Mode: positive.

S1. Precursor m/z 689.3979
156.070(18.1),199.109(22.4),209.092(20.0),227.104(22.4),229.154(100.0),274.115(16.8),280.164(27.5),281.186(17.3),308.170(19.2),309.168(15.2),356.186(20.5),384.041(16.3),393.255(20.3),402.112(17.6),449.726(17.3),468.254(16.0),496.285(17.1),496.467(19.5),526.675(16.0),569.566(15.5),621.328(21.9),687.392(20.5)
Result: No confident match or formula. Observed at 178 s.

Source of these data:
Source: Bacteroides dorei
Acquired on: maXis
Time: 72 h anaerobic incubation
Material: bacterial culture
Medium: fecal culture medium with bile salts
Method: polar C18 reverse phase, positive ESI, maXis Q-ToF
Extract: methanol
Strain: Bacteroides dorei CL02T00C15
Title: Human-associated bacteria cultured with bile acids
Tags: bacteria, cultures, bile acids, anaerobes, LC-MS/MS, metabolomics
